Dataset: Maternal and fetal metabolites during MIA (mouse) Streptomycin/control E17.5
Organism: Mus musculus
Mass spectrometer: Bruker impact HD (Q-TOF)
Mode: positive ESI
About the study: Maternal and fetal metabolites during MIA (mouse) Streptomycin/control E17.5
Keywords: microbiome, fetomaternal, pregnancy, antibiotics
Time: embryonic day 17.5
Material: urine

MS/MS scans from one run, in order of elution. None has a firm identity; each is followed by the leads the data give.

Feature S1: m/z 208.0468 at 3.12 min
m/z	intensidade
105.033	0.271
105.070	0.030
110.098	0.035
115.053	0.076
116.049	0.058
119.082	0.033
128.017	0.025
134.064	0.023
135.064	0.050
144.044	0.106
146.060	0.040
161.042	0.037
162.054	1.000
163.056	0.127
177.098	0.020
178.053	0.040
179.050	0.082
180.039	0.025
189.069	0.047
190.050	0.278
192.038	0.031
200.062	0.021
No annotation.

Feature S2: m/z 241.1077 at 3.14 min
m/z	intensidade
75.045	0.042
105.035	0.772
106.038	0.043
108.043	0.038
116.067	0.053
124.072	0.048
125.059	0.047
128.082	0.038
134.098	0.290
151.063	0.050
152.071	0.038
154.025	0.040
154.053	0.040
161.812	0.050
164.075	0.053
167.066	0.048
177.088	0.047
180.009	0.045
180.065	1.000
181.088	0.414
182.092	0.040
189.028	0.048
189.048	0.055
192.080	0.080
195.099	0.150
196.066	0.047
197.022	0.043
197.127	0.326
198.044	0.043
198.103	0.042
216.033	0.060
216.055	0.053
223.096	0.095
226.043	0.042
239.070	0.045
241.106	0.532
Neutral losses: C2H4O2 to 181.088. Small ions: 134.098 C9H12N+.

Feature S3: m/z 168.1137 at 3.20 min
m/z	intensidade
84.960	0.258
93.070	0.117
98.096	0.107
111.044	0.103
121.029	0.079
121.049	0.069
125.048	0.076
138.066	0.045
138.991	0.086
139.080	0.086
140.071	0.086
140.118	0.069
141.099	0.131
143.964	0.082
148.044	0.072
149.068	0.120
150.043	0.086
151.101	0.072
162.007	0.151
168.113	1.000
Neutral losses: CO to 140.118. Small ions: 98.096 C6H12N+, 93.070 C7H9+.

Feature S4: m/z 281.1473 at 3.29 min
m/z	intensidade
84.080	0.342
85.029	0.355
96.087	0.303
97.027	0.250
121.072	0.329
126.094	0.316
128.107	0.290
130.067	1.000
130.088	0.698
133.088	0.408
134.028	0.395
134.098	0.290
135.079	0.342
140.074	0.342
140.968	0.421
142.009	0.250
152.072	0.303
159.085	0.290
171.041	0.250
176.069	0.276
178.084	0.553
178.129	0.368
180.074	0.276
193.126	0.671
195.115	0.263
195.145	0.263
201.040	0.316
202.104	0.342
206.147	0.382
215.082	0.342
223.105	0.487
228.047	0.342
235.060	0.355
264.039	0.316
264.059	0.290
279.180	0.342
Neutral losses: C3H2O3 to 195.145. Small ions: 130.088 C6H12NO2+, 85.029 C4H5O2+, 84.080 C5H10N+. Often a marker: 84.080 (lysine or pipecolate immonium); isomers are possible.

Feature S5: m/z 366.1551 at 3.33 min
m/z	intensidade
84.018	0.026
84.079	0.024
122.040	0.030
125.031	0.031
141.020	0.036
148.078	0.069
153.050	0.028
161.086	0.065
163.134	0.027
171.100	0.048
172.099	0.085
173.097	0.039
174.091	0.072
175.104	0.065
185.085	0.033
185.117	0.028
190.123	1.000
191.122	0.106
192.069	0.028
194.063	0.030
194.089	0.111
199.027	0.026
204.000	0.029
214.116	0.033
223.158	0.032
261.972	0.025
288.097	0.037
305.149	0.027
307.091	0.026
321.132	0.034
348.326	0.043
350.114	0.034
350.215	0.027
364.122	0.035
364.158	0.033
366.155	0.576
Ion C18H24NO7+, likely [M+H]+ of C18H23NO7; structure open. A better scan would help confirm this.
Annotated peaks: 174.091 C11H12NO+ | 190.123 C12H16NO+ | 366.155 C18H24NO7+ precursor

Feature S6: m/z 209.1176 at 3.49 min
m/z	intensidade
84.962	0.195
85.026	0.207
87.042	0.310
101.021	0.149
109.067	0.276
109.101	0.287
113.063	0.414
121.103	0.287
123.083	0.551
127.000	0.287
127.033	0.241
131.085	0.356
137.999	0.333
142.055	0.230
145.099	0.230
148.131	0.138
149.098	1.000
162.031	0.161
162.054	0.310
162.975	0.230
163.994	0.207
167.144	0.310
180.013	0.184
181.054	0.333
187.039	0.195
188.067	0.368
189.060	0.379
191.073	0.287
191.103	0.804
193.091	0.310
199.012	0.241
Small ions: 121.103 C9H13+.

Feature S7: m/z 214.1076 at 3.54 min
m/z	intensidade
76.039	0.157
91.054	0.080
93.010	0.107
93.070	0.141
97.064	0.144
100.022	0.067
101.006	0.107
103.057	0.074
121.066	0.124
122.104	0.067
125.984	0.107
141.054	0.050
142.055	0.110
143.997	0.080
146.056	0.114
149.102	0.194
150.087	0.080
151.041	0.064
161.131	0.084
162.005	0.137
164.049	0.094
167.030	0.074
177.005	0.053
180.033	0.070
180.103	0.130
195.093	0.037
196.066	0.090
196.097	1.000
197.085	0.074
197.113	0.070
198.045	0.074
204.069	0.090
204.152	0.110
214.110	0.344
Tentative composition C10H16NO4+.
Annotated peaks: 76.039 C2H6NO2+ | 91.054 C7H7+ | 93.070 C7H9+ | 97.064 C6H9O+ | 121.066 C8H9O+ (loss of C2H7NO3) | 141.054 C7H9O3+ (loss of C3H7NO) | 196.097 C10H14NO3+ (loss of H2O) | 214.110 C10H16NO4+ precursor

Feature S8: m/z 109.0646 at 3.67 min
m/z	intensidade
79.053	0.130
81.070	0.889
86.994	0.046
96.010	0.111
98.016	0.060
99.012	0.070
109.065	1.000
Ion formula C7H9O+; adduct and structure open. A better scan would help confirm this.
Annotated peaks: 81.070 C6H9+ (loss of CO) | 109.065 C7H9O+ precursor
